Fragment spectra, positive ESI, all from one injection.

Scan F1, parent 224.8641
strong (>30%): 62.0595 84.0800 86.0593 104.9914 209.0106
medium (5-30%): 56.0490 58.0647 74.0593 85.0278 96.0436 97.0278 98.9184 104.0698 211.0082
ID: Unknown. Observed at 1.0 min.

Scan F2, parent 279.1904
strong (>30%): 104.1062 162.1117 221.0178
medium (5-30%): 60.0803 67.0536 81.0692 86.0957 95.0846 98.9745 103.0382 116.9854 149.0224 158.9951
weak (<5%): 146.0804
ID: Low-mass fragments fit 162.1117 C7H16NO3+, 104.1062 C5H14NO+, 103.0382 C4H7O3+, 95.0846 C7H11+, 86.0957 C5H12N+, 67.0536 C5H7+, 60.0803 C3H10N+. Often a marker: 104.1062 (choline); isomers are possible. Observed at 1.1 min.

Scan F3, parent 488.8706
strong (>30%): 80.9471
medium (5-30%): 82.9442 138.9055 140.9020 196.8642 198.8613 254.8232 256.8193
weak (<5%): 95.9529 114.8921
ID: Likely inorganic or metal-containing ion. Confidence 0.80. Observed at 1.0 min.

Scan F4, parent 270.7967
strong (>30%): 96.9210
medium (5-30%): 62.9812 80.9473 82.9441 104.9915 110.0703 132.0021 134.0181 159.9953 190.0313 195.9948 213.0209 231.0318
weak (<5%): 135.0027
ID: Likely salt cluster ion: Cl4Na4K+. Confidence 0.93. Observed at 1.0 min.

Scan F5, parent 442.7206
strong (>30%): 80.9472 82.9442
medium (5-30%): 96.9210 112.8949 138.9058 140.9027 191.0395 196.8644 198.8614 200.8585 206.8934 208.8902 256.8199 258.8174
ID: Likely inorganic or metal-containing ion. Confidence 0.80. Observed at 1.0 min.

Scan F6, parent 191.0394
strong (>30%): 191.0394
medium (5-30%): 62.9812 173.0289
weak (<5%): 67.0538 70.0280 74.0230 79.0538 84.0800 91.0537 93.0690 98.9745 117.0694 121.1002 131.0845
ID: Mass differences fit H2O to 173.0289. Low-mass fragments fit 117.0694 C9H9+. Observed at 1.0 min.

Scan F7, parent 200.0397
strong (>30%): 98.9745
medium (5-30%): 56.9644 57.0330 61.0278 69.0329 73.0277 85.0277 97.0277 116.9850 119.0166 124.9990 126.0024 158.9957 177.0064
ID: Not annotated. Observed at 1.0 min.

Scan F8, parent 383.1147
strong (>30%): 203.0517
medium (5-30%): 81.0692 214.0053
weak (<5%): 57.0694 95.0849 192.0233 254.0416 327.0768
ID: Mass differences fit C6H12O6 to 203.0517. Low-mass fragments fit 81.0692 C6H9+. Observed at 1.1 min.

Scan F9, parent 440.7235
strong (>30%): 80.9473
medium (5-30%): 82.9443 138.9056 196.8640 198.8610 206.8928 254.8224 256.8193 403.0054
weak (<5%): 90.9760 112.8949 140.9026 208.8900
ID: Likely inorganic or metal-containing ion. Confidence 0.80. Observed at 1.0 min.

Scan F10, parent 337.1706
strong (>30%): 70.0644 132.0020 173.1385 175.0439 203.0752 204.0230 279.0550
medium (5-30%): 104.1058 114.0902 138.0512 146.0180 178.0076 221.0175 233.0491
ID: Low-mass fragments fit 173.1385 C7H17N4O+, 114.0902 C6H12NO+, 104.1058 C5H14NO+, 70.0644 C4H8N+. Often a marker: 104.1058 (choline), 70.0644 (proline immonium); isomers are possible. Observed at 1.1 min.

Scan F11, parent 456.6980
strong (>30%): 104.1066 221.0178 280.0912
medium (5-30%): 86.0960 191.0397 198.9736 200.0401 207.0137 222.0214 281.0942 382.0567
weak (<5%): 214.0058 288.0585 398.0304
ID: Low-mass fragments fit 104.1066 C5H14NO+, 86.0960 C5H12N+. Often a marker: 104.1066 (choline); isomers are possible. Observed at 1.0 min.

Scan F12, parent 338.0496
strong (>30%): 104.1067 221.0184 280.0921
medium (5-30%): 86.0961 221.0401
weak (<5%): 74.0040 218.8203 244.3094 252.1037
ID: Low-mass fragments fit 104.1067 C5H14NO+, 86.0961 C5H12N+. Often a marker: 104.1067 (choline), 86.0961 (leucine or isoleucine immonium); isomers are possible. Observed at 1.0 min.

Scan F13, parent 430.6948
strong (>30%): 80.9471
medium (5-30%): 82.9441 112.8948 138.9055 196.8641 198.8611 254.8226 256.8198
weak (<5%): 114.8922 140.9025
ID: Likely inorganic or metal-containing ion. Confidence 0.80. Observed at 1.0 min.

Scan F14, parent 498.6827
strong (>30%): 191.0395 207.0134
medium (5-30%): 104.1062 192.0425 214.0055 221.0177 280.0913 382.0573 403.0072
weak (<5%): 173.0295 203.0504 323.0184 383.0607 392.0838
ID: Likely inorganic or metal-containing ion. This scan alone may not settle the call. Confidence 0.71. Observed at 1.0 min.

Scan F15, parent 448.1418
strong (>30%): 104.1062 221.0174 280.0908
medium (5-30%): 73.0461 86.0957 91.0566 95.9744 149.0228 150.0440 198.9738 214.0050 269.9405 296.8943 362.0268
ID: Low-mass fragments fit 104.1062 C5H14NO+, 86.0957 C5H12N+. Often a marker: 104.1062 (choline); isomers are possible. Observed at 1.0 min.

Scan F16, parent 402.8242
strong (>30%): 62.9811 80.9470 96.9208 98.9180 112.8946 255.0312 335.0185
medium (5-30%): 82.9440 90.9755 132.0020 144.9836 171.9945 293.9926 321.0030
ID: Likely inorganic or metal-containing ion. Confidence 0.80. Observed at 1.0 min.

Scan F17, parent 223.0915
strong (>30%): 61.0391
medium (5-30%): 118.0853 [C5H12NO2+]
weak (<5%): 85.0276 97.0277 209.0108
ID: Tentatively NC(=O)NC1OC(CO)C(O)C(O)C1O (C7H14N2O6, [M+H]+). Class: Organooxygen compounds. Confidence 0.68. Observed at 1.1 min.
Structure candidates for C7H14N2O6 [M+H]+, most likely first: NC(=O)NC1OC(CO)C(O)C(O)C1O 68%; N=C(N)OC1OC(CO)C(O)C(O)C1O (in silico) 3%; something else 29%

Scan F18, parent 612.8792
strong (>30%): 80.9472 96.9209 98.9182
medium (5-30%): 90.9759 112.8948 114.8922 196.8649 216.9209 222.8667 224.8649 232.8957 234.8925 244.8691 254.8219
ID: Likely inorganic or metal-containing ion. Confidence 0.80. Observed at 0.9 min.

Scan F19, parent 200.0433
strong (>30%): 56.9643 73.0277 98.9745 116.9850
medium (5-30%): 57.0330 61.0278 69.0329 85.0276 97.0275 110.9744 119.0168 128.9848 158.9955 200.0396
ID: Likely calcium adduct ion: CaC4H13N2O3Na+. Confidence 0.63. Observed at 1.1 min.

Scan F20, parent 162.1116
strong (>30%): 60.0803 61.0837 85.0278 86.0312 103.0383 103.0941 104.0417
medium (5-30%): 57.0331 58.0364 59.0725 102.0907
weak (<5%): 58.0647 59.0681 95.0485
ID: Ion formula C7H16NO3+; adduct and structure open. Much of the strong signal is not assigned to this ion. Observed at 1.1 min.

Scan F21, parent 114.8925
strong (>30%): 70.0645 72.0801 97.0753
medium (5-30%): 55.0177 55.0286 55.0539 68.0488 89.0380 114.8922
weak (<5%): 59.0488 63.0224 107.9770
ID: No confident match or formula. Observed at 1.0 min.

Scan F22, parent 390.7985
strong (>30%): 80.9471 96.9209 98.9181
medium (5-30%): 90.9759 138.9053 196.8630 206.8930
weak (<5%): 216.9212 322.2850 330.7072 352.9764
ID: Likely inorganic or metal-containing ion. Confidence 0.80. Observed at 1.0 min.

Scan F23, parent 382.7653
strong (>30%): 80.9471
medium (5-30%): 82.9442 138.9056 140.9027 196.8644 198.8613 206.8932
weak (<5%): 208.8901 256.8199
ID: Likely inorganic or metal-containing ion. Confidence 0.80. Observed at 1.0 min.

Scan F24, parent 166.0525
strong (>30%): 56.0490 [C3H6N+] 74.0230 [C2H4NO2+] 120.0798
medium (5-30%): 74.0595 [C3H8NO+] 75.0257 86.0956 [C5H12N+] 102.0541 [C4H8NO2+ (piece *CCC(N)C(=O)O)] 103.0534 149.0256 [C5H9O3S+] 166.0493
weak (<5%): 93.0688 124.0754 138.0545 148.0747
ID: [M+H]+ of C5H11NO3S, probably Methionine sulfoxide, C[S+]([O-])CCC(N)C(=O)O. Class: Carboxylic acids and derivatives. Confidence 0.85. Observed at 1.1 min.
Structure candidates for C5H11NO3S [M+H]+, most likely first: Methionine sulfoxide, C[S+]([O-])CCC(N)C(=O)O 85%; something else 15%

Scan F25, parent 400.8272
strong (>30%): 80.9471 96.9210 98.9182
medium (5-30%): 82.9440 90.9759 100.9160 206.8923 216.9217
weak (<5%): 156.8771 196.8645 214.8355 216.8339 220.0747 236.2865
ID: Likely inorganic or metal-containing ion. Confidence 0.80. Observed at 1.0 min.

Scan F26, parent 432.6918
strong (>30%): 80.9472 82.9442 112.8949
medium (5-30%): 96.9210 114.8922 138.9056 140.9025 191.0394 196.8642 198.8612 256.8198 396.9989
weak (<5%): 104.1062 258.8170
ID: Likely inorganic or metal-containing ion. Confidence 0.80. Observed at 1.0 min.

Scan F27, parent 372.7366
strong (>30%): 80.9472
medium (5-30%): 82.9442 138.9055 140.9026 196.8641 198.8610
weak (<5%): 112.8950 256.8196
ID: Likely inorganic or metal-containing ion. Confidence 0.80. Observed at 1.0 min.

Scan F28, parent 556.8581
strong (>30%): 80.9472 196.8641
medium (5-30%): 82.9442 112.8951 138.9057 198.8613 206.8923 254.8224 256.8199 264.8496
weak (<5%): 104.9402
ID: Likely inorganic or metal-containing ion. Confidence 0.80. Observed at 1.0 min.

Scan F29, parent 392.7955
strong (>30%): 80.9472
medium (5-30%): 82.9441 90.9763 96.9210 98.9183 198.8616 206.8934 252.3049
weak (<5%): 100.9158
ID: Likely inorganic or metal-containing ion. Confidence 0.80. Observed at 1.0 min.

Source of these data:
Organism or sample type: Homo sapiens
Instrument: Orbitrap Fusion Lumos
Preparation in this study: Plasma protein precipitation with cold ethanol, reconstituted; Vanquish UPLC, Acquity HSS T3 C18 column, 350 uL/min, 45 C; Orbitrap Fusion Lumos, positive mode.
Sample metadata: method: C18 HSS T3, positive mode; material: plasma (NIST RM 8231 suite); group: suite 3 material A; extract: cold ethanol protein precipitation
Project: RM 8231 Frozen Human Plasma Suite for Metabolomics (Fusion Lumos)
